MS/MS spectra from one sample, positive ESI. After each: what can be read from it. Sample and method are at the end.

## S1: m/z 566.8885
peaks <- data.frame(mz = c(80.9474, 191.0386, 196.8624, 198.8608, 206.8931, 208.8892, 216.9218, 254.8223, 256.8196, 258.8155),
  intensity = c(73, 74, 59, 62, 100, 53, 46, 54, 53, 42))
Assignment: Likely inorganic or metal-containing ion. RT 13 s.

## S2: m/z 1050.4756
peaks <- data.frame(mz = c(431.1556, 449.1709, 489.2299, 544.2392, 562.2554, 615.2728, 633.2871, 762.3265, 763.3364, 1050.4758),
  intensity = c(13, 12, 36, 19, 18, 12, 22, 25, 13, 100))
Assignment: Tentative composition C45H68N11O18+. RT 237 s.

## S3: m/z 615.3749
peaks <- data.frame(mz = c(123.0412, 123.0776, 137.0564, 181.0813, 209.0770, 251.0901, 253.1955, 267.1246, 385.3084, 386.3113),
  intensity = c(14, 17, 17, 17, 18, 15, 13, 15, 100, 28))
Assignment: Tentative composition C32H55O11+. RT 315 s.
Peak formulas, by exact mass: 251.0901: C13H15O5+ | 253.1955: C19H25+ | 385.3084: C26H41O2+
Possible structures for C32H54O11 [M+H]+ (probability): CC(O)C(O)CCC(C)C1CCC2C3C(O)CC4CC(OC5OC(C(=O)O)C(O)C(O)C5O)CCC4(C)C3CC(O)C12C (in silico): 0.12 | none of these: 0.88

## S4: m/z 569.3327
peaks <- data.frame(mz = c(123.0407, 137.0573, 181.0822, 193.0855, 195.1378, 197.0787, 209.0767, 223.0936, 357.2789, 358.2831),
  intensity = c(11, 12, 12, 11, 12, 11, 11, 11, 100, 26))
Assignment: Tentatively CC(CCC(=O)O)C1CCC2C3C(O)CC4CC(OC5OC(C(=O)O)C(O)C(O)C5O)CCC4(C)C3CCC12C or a related isomer (C30H48O10, [M+H]+). Class: Steroids and steroid derivatives. RT 342 s.
Peak formulas, by exact mass: 195.1378: C12H19O2+ | 357.2789: C24H37O2+
Possible structures for C30H48O10 [M+H]+ (probability): CC(CCC(=O)O)C1CCC2C3C(O)CC4CC(OC5OC(C(=O)O)C(O)C(O)C5O)CCC4(C)C3CCC12C: 0.05 | hyodeoxycholate 6-O-(beta-glucuronate), CC(CCC(=O)O)C1CCC2C3CC(OC4OC(C(=O)O)C(O)C(O)C4O)C4CC(O)CCC4(C)C3CCC12C: 0.04 | deoxycholic acid 3-glucuronide, CC(CCC(=O)O)C1CCC2C3CCC4CC(OC5OC(C(=O)O)C(O)C(O)C5O)CCC4(C)C3CC(O)C12C: 0.03 | none of these: 0.88

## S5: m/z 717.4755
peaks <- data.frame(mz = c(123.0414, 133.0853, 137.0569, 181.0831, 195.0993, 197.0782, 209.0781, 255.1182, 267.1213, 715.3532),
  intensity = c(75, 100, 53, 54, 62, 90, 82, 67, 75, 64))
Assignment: Tentative composition C36H70NaO12+. This spectrum alone may not be enough to confirm it. RT 394 s.
Peak formulas, by exact mass: 133.0853: C6H13O3+
Possible structures for C36H70O12 [M+Na]+ (probability): CCCCCCCCCCCCCCCCCC(=O)OCCOCCOCCOCCOCCOCCOCCOCCOCC(=O)O: 0.27 | none of these: 0.73

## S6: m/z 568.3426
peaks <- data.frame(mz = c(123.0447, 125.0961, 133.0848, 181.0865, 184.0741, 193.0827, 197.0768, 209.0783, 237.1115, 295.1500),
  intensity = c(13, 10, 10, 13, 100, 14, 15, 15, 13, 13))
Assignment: Probably LPC 22:6, C30H50NO7P, as [M+H]+. RT 405 s.
Peak formulas, by exact mass: 125.0961: C8H13O+

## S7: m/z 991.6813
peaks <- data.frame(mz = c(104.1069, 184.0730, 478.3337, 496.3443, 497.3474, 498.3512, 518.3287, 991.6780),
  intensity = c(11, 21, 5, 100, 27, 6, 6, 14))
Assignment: Tentative composition C48H101N2O14P2+. A better scan would help confirm this. RT 420 s.
Peak formulas, by exact mass: 104.1069: C5H14NO+ | 991.6780: C48H101N2O14P2+ precursor

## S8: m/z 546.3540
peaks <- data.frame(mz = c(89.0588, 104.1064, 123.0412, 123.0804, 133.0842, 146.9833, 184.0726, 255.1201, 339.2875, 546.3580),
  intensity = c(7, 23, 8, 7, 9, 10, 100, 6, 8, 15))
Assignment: Probably LPC 20:3, C28H52NO7P, as [M+H]+. RT 424 s.
Peak formulas, by exact mass: 104.1064: C5H14NO+ | 146.9833: C4H4O4P+ | 184.0726: C5H15NO4P+ | 339.2875: C21H39O3+ | 546.3580: C28H53NO7P+ precursor

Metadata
Organism listed for the study: Homo sapiens
Mass spectrometer: maXis
Study design: A foodomics reference dataset profiling metabolites of many foods, beverages, feces and plasma by untargeted LC-MS/MS. Each run is a different food item, so there is no designed comparison between conditions.
Extract: ethanol
Method: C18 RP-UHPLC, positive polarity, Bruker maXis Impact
Title: CIAO C18-LC-MS/MS Positive Polarity
Tags: fecal, plasma, food
Repository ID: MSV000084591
